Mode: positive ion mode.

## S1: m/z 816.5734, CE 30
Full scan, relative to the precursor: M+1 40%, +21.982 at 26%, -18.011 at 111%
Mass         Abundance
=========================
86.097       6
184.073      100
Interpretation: A weak lead: PC 36:3;O2, C44H82NO10P, [M+H]+. Confidence 0.64. tR 807 s.
Peak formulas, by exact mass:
- 86.097 C5H12N+
- 184.073 C5H15NO4P+

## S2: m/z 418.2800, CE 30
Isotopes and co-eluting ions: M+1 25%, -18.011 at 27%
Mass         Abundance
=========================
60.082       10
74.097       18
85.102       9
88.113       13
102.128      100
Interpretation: Best ion formula, uncertain: C21H40NO7+. The call may need more than this one scan. Confidence 0.54. tR 823 s.
Peak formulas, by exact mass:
- 85.102 C6H13+

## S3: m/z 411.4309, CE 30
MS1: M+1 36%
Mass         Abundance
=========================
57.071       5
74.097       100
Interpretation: Candidate ion formulas, none certain: C26H55N2O+, score 0.65. If right, neutral C26H54N2O, [M+H]+. Assuming C26H55N2O+: peaks explained: 74.097 C4H12N+, 57.071 C4H9+. tR 821 s.

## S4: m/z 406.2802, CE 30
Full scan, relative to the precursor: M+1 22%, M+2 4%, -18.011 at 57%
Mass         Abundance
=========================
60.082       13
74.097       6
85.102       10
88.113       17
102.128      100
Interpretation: Best ion formula, uncertain: C20H40NO7+. This ion alone may not settle the call. Confidence 0.72. tR 823 s.
Peak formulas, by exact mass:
- 60.082 C3H10N+
- 74.097 C4H12N+
- 85.102 C6H13+
- 88.113 C5H14N+
- 102.128 C6H16N+

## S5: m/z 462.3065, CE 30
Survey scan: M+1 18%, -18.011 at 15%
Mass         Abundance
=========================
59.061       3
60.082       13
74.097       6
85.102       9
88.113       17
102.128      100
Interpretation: Candidate ion formulas, none certain: C23H44NO8+, score 0.89. Fragments with one fitting formula: 102.128 C6H16N+, 88.113 C5H14N+, 85.102 C6H13+, 74.097 C4H12N+, 60.082 C3H10N+. tR 814 s.

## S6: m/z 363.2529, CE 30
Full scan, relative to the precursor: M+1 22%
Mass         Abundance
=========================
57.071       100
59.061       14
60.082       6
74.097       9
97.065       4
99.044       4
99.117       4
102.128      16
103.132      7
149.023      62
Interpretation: Fragments with one fitting formula: 102.128 C6H16N+, 74.097 C4H12N+. tR 820 s.

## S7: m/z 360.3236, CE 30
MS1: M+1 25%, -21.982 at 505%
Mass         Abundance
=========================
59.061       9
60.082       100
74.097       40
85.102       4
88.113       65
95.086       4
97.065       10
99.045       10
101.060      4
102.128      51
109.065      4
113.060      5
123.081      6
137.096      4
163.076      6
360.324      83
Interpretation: A weak lead: FA 22:1 amide, C22H43NO, [M+Na]+. This ion alone may not settle the call. Confidence 0.75. tR 817 s.
Peak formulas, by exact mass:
- 60.082 C3H10N+
- 74.097 C4H12N+
- 85.102 C6H13+
- 88.113 C5H14N+
- 95.086 C7H11+
- 97.065 C6H9O+
- 102.128 C6H16N+
- 123.081 C8H11O+
- 360.324 C22H43NNaO+ precursor

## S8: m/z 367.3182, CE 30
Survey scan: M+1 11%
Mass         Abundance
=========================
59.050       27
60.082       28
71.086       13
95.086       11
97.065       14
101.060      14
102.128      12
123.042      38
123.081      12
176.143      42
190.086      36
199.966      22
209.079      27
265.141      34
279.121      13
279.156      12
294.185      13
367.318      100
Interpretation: Fragments with one fitting formula: 123.081 C8H11O+, 102.128 C6H16N+, 101.060 C5H9O2+, 97.065 C6H9O+, 95.086 C7H11+, 71.086 C5H11+, 60.082 C3H10N+. tR 818 s.

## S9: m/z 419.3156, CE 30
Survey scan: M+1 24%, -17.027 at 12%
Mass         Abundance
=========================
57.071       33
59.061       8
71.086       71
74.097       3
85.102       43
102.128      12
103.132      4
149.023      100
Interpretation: Fragments with one fitting formula: 102.128 C6H16N+, 85.102 C6H13+, 71.086 C5H11+, 59.061 C2H7N2+. tR 820 s.

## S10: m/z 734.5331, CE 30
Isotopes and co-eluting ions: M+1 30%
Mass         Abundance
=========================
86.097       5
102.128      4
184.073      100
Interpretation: A weak lead: PS O-33:1, C39H76NO9P, [M+H]+. Confidence 0.61. tR 821 s.
Peak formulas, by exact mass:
- 86.097 C5H12N+
- 184.073 C5H15NO4P+

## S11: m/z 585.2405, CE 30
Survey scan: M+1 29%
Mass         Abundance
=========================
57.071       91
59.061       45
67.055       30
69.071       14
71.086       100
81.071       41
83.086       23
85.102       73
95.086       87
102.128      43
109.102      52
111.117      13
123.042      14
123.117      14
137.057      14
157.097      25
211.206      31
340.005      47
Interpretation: Fragments with one fitting formula: 157.097 C7H13N2O2+, 123.117 C9H15+, 111.117 C8H15+, 109.102 C8H13+, 102.128 C6H16N+, 95.086 C7H11+, 85.102 C6H13+, 83.086 C6H11+, 81.071 C6H9+, 71.086 C5H11+, 69.071 C5H9+, 67.055 C5H7+. tR 814 s.

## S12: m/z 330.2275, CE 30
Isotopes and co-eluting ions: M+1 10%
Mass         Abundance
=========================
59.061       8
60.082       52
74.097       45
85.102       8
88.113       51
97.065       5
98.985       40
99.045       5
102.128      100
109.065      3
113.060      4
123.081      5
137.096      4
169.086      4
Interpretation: Best ion formula, uncertain: C17H32NO5+. This ion alone may not settle the call. Confidence 0.83. tR 812 s.
Peak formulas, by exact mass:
- 60.082 C3H10N+
- 74.097 C4H12N+
- 85.102 C6H13+
- 88.113 C5H14N+
- 97.065 C6H9O+
- 99.045 C5H7O2+
- 102.128 C6H16N+
- 113.060 C6H9O2+
- 123.081 C8H11O+
- 137.096 C9H13O+

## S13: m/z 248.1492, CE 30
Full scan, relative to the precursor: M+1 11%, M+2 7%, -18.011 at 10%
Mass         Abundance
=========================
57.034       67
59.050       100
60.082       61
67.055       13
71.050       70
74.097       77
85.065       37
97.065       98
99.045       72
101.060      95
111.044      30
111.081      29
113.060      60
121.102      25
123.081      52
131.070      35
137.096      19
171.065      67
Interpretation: Best ion formula, uncertain: C11H22NO5+. Confidence 0.87. tR 823 s.
Peak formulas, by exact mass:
- 57.034 C3H5O+
- 59.050 C3H7O+
- 67.055 C5H7+
- 71.050 C4H7O+
- 85.065 C5H9O+
- 97.065 C6H9O+
- 99.045 C5H7O2+
- 101.060 C5H9O2+
- 111.044 C6H7O2+
- 111.081 C7H11O+
- 113.060 C6H9O2+
- 121.102 C9H13+
- 123.081 C8H11O+
- 131.070 C6H11O3+
- 137.096 C9H13O+
- 171.065 C8H11O4+ (loss of C3H11NO)

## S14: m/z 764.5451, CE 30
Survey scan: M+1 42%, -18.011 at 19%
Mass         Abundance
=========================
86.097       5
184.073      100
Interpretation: Best ion formula, uncertain: C40H79NO10P+. Class: Glycerophospholipids. Confidence 0.59. tR 812 s.
Peak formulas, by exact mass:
- 86.097 C5H12N+
- 184.073 C5H15NO4P+

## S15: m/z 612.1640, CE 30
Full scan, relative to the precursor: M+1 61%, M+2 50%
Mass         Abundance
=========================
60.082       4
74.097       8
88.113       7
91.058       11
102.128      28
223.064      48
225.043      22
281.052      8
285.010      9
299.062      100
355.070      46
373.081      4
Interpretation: Reads as siloxane background ion. Confidence 0.95. tR 824 s.

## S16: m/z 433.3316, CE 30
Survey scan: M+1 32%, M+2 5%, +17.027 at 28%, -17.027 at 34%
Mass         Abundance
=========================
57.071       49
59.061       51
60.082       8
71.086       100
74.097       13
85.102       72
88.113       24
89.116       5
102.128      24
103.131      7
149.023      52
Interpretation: C27H45O4+; most likely C27H44O4 as [M+H]+. No structure assigned. Class: Benzene and substituted derivatives. This scan alone may not settle the call. Confidence 0.85. tR 812 s.
Ranked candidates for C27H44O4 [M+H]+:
- 12% CC(C)CCCCCCCOC(=O)c1ccccc1C(=O)OCCCCCCC(C)C
- 8% 2-O-decyl 1-O-nonyl benzene-1,2-dicarboxylate, CCCCCCCCCCOC(=O)c1ccccc1C(=O)OCCCCCCCCC
- 80% something else
Peak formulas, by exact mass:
- 57.071 C4H9+
- 71.086 C5H11+
- 85.102 C6H13+
- 149.023 C8H5O3+

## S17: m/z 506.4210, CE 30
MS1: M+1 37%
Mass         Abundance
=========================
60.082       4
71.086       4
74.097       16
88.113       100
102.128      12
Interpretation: Best ion formula, uncertain: C31H56NO4+. The call may need more than this one scan. Confidence 0.74. tR 812 s.
Peak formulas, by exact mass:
- 71.086 C5H11+

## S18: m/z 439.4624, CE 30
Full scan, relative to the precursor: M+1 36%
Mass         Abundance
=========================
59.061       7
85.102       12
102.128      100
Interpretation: Best ion formula, uncertain: C28H59N2O+. This scan alone may not settle the call. Confidence 0.75. tR 817 s.
Peak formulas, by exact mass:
- 59.061 C2H7N2+
- 85.102 C6H13+
- 102.128 C6H16N+

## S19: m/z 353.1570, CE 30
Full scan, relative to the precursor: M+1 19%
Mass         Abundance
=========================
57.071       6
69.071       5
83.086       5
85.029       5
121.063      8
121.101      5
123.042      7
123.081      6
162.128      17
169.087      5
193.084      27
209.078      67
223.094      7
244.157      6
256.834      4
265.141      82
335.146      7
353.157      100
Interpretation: Best ion formula, uncertain: C16H26NaO7+. The call may need more than this one scan. Confidence 0.62. tR 821 s.
Peak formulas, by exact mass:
- 57.071 C4H9+
- 69.071 C5H9+
- 83.086 C6H11+
- 85.029 C4H5O2+
- 121.063 C6H10NaO+
- 121.101 C9H13+
- 123.042 C5H8NaO2+
- 123.081 C8H11O+
- 169.087 C9H13O3+
- 193.084 C9H14NaO3+
- 209.078 C9H14NaO4+
- 223.094 C10H16NaO4+
- 265.141 C13H22NaO4+ (loss of C3H4O3)
- 335.146 C16H24NaO6+ (loss of H2O)
- 353.157 C16H26NaO7+ precursor

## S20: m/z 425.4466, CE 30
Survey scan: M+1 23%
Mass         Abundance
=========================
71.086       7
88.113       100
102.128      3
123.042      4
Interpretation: Tentatively CCCCCCCCC=CCCCCCCCCCCCC(=O)NCCCCC or a related isomer (C27H53NO, [M+NH4]+). This scan alone may not settle the call. Confidence 0.59. tR 821 s.
Ranked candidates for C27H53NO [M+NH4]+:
- 59% CCCCCCCCC=CCCCCCCCCCCCC(=O)NCCCCC
- 41% something else
Peak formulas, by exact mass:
- 71.086 C5H11+
- 88.113 C5H14N+

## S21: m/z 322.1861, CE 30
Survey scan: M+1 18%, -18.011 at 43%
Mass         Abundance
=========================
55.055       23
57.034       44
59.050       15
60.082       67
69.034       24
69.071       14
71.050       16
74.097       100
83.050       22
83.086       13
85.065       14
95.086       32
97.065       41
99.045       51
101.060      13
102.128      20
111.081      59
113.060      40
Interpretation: Best ion formula, uncertain: C14H28NO7+. Confidence 0.76. tR 814 s.
Peak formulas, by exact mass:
- 55.055 C4H7+
- 57.034 C3H5O+
- 59.050 C3H7O+
- 69.034 C4H5O+
- 69.071 C5H9+
- 71.050 C4H7O+
- 83.050 C5H7O+
- 83.086 C6H11+
- 85.065 C5H9O+
- 95.086 C7H11+
- 97.065 C6H9O+
- 99.045 C5H7O2+
- 101.060 C5H9O2+
- 111.081 C7H11O+
- 113.060 C6H9O2+

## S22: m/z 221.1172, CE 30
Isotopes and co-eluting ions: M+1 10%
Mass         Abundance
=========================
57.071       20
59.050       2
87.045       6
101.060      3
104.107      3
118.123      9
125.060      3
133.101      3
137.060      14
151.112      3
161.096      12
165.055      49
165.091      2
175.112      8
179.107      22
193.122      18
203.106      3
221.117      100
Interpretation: C13H17O3+; most likely C13H16O3 as [M+H]+. No structure assigned. Confidence 0.80. tR 812 s.
Peak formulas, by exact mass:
- 57.071 C4H9+
- 59.050 C3H7O+
- 87.045 C4H7O2+
- 101.060 C5H9O2+
- 125.060 C7H9O2+ (loss of C6H8O)
- 133.101 C10H13+ (loss of C3H4O3)
- 137.060 C8H9O2+ (loss of C5H8O)
- 151.112 C10H15O+ (loss of C3H2O2)
- 161.096 C11H13O+ (loss of C2H4O2)
- 165.055 C9H9O3+ (loss of C4H8)
- 165.091 C10H13O2+ (loss of C3H4O)
- 175.112 C12H15O+ (loss of CH2O2)
- 179.107 C11H15O2+ (loss of C2H2O)
- 193.122 C12H17O2+ (loss of CO)
- 203.106 C13H15O2+ (loss of H2O)
- 221.117 C13H17O3+ precursor

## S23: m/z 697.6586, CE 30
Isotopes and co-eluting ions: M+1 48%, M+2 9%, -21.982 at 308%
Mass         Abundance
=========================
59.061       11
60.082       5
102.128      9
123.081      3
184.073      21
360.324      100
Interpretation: Best ion formula, uncertain: C44H86N2NaO2+. Confidence 0.76. tR 818 s.
Peak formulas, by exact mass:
- 59.061 C2H7N2+
- 60.082 C3H10N+
- 102.128 C6H16N+
- 360.324 C22H43NNaO+

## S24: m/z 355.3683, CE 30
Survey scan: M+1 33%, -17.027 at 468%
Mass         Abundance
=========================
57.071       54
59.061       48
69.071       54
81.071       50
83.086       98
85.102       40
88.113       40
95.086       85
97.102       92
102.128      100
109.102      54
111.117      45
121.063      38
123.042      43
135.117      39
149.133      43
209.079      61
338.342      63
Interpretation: A weak lead: FA 22:1 amide, C22H43NO, [M+NH4]+. Confidence 0.81. tR 814 s.
Peak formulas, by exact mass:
- 57.071 C4H9+
- 59.061 C2H7N2+
- 69.071 C5H9+
- 81.071 C6H9+
- 83.086 C6H11+
- 85.102 C6H13+
- 88.113 C5H14N+
- 95.086 C7H11+
- 97.102 C7H13+
- 102.128 C6H16N+
- 109.102 C8H13+
- 111.117 C8H15+
- 135.117 C10H15+
- 149.133 C11H17+
- 338.342 C22H44NO+ (loss of NH3)

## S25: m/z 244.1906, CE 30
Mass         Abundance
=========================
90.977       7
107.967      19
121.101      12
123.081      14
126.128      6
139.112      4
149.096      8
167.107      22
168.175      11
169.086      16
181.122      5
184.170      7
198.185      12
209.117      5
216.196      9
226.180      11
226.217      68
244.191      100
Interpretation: Best ion formula, uncertain: C13H26NO3+. Confidence 0.53. The spectrum may be mixed. tR 814 s.
Peak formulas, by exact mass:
- 121.101 C9H13+
- 123.081 C8H11O+
- 126.128 C8H16N+
- 139.112 C9H15O+
- 149.096 C10H13O+ (loss of C3H13NO2)
- 167.107 C10H15O2+ (loss of C3H11NO)
- 168.175 C11H22N+ (loss of C2H4O3)
- 181.122 C11H17O2+ (loss of C2H9NO)
- 184.170 C11H22NO+ (loss of C2H4O2)
- 198.185 C12H24NO+ (loss of CH2O2)
- 216.196 C12H26NO2+ (loss of CO)
- 226.180 C13H24NO2+ (loss of H2O)
- 244.191 C13H26NO3+ precursor

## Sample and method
Organism or sample type: Homo sapiens
Mass spectrometer: Thermo Q Exactive Orbitrap
Run details: strain: MiaPaCa-2; material: pancreatic cancer cells; extract: methanol/MTBE/water lipid extraction (upper MTBE phase); chromatography: Reversed phase; Cadenza CD-C18 HPLC column (3.0 μm) 2.0 mm i.d. x 150 mm length (Imtakt, CD025)
Project: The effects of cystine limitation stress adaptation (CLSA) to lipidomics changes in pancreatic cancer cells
